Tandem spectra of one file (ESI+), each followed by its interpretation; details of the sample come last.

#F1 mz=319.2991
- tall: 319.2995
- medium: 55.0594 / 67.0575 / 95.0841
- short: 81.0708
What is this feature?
Tentative composition C22H39O+. This scan alone may not settle the call. RT 3.9 min.

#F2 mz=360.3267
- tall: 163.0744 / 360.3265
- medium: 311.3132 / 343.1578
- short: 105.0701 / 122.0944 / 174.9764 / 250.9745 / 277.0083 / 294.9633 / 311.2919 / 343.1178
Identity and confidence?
Ion formula C24H42NO+; adduct and structure open. This scan alone may not settle the call. Some main peaks are unassigned, so the spectrum may be mixed. RT 4.0 min.

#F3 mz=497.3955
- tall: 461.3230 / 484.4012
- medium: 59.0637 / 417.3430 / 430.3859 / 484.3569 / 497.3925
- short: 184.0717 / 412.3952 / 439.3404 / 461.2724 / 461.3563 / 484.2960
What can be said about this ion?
Ion formula C28H53N2O5+; adduct and structure open. Another ion of the same compound would help confirm this. Some main peaks are unassigned, so the spectrum may be mixed. RT 4.0 min.

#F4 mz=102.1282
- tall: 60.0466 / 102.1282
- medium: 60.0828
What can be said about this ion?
Tentative composition C6H16N+. RT 3.9 min.

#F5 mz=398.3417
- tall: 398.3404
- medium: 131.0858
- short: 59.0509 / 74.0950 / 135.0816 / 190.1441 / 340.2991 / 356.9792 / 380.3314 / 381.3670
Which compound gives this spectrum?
[M+H]+ of C27H43NO; best candidate, uncertain: Solanidine, CC1CCC2C(C)C3C(CC4C5CC=C6CC(O)CCC6(C)C5CCC43C)N2C1. This scan alone may not settle the call. (p = 0.59). RT 4.0 min.
Candidates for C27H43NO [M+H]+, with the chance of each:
  Solanidine, CC1CCC2C(C)C3C(CC4C5CC=C6CC(O)CCC6(C)C5CCC43C)N2C1 0.59
  CC1CCC2C(C)C3CCC4C5CC=C6CC(O)CCC6(C)C5CCC34CN2C1 0.05
  CC1CCC2C(C)C3CCC4C(CC5C4CCC4CC(=O)CCC45C)C3CN2C1 (in silico) 0.05
  other 0.31
Assigned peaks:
  131.0858 C10H11+
  340.2991 C24H38N+ loss of C3H6O
  380.3314 C27H42N+ loss of H2O
  398.3404 C27H44NO+ (precursor)

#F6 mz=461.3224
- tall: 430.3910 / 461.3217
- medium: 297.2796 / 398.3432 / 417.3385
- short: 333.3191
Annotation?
Ion formula C26H46NaO5+; adduct and structure open. Another ion of the same compound would help confirm this. Some main peaks are unassigned, so the spectrum may be mixed. RT 4.0 min.

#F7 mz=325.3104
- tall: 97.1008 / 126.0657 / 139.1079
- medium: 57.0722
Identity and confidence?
Tentative composition C21H41O2+. RT 4.1 min.

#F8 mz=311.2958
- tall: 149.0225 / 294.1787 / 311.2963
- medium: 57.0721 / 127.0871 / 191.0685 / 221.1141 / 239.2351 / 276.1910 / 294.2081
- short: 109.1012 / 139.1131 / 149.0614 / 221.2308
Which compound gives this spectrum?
Fragments with one fitting formula: 109.1012 C8H13+. No confident formula. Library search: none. RT 4.0 min.

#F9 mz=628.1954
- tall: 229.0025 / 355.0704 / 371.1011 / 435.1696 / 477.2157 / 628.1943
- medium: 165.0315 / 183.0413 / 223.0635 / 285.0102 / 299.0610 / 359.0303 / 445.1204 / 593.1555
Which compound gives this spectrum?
Likely siloxane background ion. This scan alone may not settle the call. (p = 0.93). RT 4.0 min.

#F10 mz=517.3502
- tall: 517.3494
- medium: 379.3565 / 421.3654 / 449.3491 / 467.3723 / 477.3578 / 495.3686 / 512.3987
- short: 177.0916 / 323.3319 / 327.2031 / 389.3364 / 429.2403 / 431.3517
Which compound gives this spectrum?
Tentative composition C29H50NaO6+. Another ion of the same compound would help confirm this. RT 3.9 min.

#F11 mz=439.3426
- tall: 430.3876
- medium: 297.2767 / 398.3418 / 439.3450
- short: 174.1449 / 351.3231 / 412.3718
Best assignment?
Ion formula C26H47O5+; adduct and structure open. Another ion of the same compound would help confirm this. Some main peaks are unassigned, so the spectrum may be mixed. RT 4.0 min.

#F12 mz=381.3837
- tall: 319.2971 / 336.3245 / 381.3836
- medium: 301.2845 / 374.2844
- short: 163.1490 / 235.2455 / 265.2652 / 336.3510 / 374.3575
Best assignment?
Tentative composition C24H49N2O+. RT 3.9 min.

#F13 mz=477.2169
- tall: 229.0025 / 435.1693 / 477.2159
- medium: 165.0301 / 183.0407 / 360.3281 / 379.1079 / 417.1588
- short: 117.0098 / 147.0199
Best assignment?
Tentative composition C22H39O7P2+. Class: Benzene and substituted derivatives. (p = 0.74). RT 4.0 min.
Assigned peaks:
  147.0199 C5H8O3P+
  229.0025 C5H11O6P2+
  379.1079 C15H25O7P2+ loss of C7H14
  417.1588 C19H31O6P2+ loss of C3H8O
  435.1693 C19H33O7P2+ loss of C3H6
  477.2159 C22H39O7P2+ (precursor)

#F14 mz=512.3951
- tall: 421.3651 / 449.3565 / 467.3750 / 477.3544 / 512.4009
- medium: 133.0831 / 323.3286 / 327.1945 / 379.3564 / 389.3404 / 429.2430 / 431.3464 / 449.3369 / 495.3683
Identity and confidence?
Mass differences fit NH3 to 495.3683, CH3NO to 467.3750. No confident formula. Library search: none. RT 3.9 min.

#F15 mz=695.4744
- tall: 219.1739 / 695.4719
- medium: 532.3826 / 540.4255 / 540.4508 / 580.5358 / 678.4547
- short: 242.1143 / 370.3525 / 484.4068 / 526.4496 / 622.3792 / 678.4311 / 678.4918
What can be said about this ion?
Tentative composition C40H63N4O6+. (p = 0.67). RT 4.1 min.
Assigned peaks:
  219.1739 C15H23O+
  242.1143 C10H16N3O4+
  532.3826 C38H48N2+•
  540.4255 C31H58NO6+
  540.4508 C34H58N3O2+
  695.4719 C40H63N4O6+ (precursor)

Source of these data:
Species: Mus musculus
Material: plasma
Time: 10 months
Treatment: maternal Western diet plus BPA
Data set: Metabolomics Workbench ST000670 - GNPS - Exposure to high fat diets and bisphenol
